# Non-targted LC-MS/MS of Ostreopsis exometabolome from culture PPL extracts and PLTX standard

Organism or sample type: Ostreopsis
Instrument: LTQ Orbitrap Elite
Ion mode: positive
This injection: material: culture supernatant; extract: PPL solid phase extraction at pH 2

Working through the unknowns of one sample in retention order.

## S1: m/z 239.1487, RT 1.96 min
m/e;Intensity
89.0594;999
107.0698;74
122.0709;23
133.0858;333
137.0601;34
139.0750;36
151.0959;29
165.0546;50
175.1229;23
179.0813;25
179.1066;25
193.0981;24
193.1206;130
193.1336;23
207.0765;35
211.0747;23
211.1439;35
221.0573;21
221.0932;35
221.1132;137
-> Tentatively pentaethylene glycol, OCCOCCOCCOCCOCCO (C10H22O6, [M+H]+). This spectrum alone may not be enough to confirm it. (p = 0.60).
Ranked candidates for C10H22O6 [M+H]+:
- pentaethylene glycol, OCCOCCOCCOCCOCCO 0.60
- not listed 0.40
Peaks:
- 89.0594 C4H9O2+
- 107.0698 C4H11O3+
- 133.0858 C6H13O3+

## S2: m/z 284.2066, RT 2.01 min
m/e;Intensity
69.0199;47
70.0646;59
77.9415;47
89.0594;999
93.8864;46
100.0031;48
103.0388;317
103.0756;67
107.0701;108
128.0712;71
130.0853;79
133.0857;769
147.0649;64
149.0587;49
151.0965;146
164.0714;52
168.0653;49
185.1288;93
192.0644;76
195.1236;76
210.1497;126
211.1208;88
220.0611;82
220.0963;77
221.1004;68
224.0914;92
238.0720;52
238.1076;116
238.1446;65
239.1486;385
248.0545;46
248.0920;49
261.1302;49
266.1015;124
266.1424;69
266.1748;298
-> Likely formula C12H26O6 ([M+NH4]+, ion C12H30NO6+). A better scan would help confirm this. (p = 0.86).
Ranked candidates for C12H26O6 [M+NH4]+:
- 3,6,9,12,15-Pentaoxaheptadecan-1-ol, CCOCCOCCOCCOCCOCCO 0.49
- not listed 0.51
Peaks:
- 89.0594 C4H9O2+
- 103.0388 C4H7O3+
- 103.0756 C5H11O2+
- 107.0701 C4H11O3+
- 133.0857 C6H13O3+
- 147.0649 C6H11O4+
- 151.0965 C6H15O4+
- 239.1486 C10H23O6+ (loss of C2H7N)

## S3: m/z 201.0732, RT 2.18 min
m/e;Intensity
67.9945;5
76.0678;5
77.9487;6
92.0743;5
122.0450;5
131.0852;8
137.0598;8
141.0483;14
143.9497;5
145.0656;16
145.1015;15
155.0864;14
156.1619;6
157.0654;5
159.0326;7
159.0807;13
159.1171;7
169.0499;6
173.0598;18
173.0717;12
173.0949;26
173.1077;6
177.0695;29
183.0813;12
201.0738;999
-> No confident formula. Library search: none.

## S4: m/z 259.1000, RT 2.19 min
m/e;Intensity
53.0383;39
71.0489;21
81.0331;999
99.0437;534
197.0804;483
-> Tentative formulas, best first: C12H19O4S+ (score 0.74, explains 100%). Under C12H19O4S+: fragments: 197.0804 C10H13O4+, 99.0437 C5H7O2+, 81.0331 C5H5O+. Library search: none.

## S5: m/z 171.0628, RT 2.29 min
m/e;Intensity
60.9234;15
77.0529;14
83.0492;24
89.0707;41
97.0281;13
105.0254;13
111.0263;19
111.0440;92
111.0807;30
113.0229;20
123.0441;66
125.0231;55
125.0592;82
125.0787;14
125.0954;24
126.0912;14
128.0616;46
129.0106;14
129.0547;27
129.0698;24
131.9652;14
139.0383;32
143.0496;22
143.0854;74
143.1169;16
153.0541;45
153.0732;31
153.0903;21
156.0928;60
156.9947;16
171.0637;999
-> Ion formula probably C6H12NaO4+. This spectrum alone may not be enough to confirm it.

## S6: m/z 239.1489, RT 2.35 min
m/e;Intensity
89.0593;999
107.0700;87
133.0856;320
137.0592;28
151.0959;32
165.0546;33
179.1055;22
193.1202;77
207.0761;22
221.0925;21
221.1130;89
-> [M+H]+ of C10H22O6, probably pentaethylene glycol, OCCOCCOCCOCCOCCO. (p = 0.87).
Ranked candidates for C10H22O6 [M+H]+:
- pentaethylene glycol, OCCOCCOCCOCCOCCO 0.87
- not listed 0.13
Peaks:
- 89.0593 C4H9O2+
- 107.0700 C4H11O3+
- 133.0856 C6H13O3+

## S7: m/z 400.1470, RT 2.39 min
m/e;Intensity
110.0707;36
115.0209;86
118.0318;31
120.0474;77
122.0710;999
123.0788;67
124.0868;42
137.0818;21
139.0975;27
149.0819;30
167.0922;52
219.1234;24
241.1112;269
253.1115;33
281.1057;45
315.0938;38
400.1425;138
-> Small ions: 167.0922 C7H11N4O+, 122.0710 C6H8N3+. No confident formula. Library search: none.

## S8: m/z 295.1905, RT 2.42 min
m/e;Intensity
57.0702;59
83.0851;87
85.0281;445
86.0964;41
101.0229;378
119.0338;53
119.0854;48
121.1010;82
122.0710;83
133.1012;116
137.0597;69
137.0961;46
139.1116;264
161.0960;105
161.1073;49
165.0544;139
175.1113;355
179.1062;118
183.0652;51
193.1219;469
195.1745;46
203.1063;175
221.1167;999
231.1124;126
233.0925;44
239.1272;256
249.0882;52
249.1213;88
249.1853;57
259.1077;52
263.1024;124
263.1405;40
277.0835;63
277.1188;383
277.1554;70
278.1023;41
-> Likely formula C17H26O4 ([M+H]+, ion C17H27O4+). (p = 0.85).
Peaks:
- 57.0702 C4H9+
- 83.0851 C6H11+
- 85.0281 C4H5O2+
- 101.0229 C4H5O3+
- 119.0338 C4H7O4+
- 119.0854 C9H11+
- 121.1010 C9H13+
- 133.1012 C10H13+
- 137.0597 C8H9O2+
- 137.0961 C9H13O+
- 139.1116 C9H15O+
- 161.0960 C11H13O+
- 165.0544 C9H9O3+
- 175.1113 C12H15O+
- 179.1062 C11H15O2+
- 183.0652 C9H11O4+
- 193.1219 C12H17O2+
- 195.1745 C13H23O+
- 221.1167 C13H17O3+ (loss of C4H10O)
- 239.1272 C13H19O4+ (loss of C4H8)
- 249.1853 C16H25O2+ (loss of CH2O2)

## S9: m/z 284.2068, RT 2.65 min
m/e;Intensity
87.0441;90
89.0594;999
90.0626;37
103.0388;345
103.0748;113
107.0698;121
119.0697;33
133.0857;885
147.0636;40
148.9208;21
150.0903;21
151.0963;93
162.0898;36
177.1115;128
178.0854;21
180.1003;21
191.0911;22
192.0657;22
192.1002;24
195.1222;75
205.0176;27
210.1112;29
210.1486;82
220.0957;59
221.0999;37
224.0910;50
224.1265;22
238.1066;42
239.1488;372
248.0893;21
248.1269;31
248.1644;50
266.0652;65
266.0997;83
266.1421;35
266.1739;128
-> Likely formula C12H26O6 ([M+NH4]+, ion C12H30NO6+). (p = 0.88).
Peaks:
- 87.0441 C4H7O2+
- 89.0594 C4H9O2+
- 103.0388 C4H7O3+
- 103.0748 C5H11O2+
- 107.0698 C4H11O3+
- 133.0857 C6H13O3+
- 151.0963 C6H15O4+
- 195.1222 C8H19O5+ (loss of C4H11NO)
- 239.1488 C10H23O6+ (loss of C2H7N)

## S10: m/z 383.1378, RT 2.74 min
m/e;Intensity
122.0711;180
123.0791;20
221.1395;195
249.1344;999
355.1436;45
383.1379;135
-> Tentative formulas, best first: C16H23N4O5S+ (score 0.70, explains 92%). The first would be C16H22N4O5S as [M+H]+. Under C16H23N4O5S+: fragments: 355.1436 C15H23N4O4S+, 249.1344 C12H17N4O2+, 221.1395 C11H17N4O+, 122.0711 C6H8N3+. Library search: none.

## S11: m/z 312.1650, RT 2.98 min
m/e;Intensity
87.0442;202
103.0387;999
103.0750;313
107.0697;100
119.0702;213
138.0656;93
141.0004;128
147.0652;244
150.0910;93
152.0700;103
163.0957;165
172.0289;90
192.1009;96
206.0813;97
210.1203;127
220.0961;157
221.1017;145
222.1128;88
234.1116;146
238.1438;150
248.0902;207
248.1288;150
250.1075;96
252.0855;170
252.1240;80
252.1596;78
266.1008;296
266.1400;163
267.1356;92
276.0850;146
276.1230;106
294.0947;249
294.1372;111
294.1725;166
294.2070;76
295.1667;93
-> Likely formula C12H22O8 ([M+NH4]+, ion C12H26NO8+). (p = 0.74).
Ranked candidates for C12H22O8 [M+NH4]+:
- CCOC(=O)COCCOCCOCCOCC(=O)O 0.17
- not listed 0.83
Peaks:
- 87.0442 C4H7O2+
- 103.0387 C4H7O3+
- 103.0750 C5H11O2+
- 107.0697 C4H11O3+
- 119.0702 C5H11O3+
- 147.0652 C6H11O4+
- 150.0910 C9H12NO+
- 152.0700 C8H10NO2+
- 163.0957 C7H15O4+
- 192.1009 C11H14NO2+
- 221.1017 C9H17O6+ (loss of C3H9NO2)
- 222.1128 C12H16NO3+ (loss of H10O5)

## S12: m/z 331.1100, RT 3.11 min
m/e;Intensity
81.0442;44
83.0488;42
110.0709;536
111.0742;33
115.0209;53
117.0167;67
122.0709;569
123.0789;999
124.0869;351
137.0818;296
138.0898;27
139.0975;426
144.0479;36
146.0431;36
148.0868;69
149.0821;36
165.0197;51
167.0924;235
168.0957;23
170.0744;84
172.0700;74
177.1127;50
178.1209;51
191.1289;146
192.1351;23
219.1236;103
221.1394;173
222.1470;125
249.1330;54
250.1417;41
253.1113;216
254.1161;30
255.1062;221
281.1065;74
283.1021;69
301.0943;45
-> Small ions: 124.0869 C6H10N3+, 122.0709 C6H8N3+, 110.0709 C5H8N3+. Often a marker: 110.0709 (histidine immonium); isomers are possible. No confident formula. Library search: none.

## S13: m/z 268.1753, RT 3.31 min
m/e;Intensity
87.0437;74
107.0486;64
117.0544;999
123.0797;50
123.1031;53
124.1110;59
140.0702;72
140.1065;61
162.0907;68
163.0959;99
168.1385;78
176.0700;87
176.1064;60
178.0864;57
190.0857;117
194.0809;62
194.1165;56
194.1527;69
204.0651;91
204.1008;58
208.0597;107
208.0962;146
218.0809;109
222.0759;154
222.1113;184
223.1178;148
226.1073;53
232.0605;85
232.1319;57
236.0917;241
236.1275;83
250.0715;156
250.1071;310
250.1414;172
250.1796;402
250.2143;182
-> Ion formula probably C11H26NO6+. This spectrum alone may not be enough to confirm it.

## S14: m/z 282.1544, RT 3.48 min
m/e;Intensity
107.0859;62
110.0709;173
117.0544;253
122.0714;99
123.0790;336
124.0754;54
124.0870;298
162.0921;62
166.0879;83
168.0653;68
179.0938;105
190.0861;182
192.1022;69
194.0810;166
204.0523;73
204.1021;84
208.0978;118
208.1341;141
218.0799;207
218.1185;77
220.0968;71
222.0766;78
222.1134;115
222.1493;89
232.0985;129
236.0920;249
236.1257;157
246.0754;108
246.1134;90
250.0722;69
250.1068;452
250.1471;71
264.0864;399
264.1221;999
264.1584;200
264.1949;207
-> Small ions: 124.0870 C6H10N3+, 122.0714 C6H8N3+, 117.0544 C5H9O3+, 110.0709 C5H8N3+. Often a marker: 110.0709 (histidine immonium); isomers are possible. No confident formula. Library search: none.

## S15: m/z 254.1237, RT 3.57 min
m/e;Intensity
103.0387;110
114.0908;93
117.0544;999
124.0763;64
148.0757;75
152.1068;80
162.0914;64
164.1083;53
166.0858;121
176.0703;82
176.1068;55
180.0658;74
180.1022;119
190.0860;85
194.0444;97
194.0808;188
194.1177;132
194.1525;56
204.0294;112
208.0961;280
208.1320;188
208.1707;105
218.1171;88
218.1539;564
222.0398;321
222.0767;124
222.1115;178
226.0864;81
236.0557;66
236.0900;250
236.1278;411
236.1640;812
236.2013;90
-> Small ions: 117.0544 C5H9O3+, 114.0908 C6H12NO+, 103.0387 C4H7O3+. No confident formula. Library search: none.

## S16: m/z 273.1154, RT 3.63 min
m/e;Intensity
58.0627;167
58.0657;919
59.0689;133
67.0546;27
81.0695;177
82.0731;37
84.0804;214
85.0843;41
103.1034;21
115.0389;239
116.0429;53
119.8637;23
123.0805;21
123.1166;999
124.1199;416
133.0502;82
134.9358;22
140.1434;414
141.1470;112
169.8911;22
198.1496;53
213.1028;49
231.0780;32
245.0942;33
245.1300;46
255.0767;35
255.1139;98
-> Small ions: 133.0502 C6H5N4+, 123.1166 C9H15+, 115.0389 C5H7O3+, 81.0695 C6H9+. No confident formula. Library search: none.
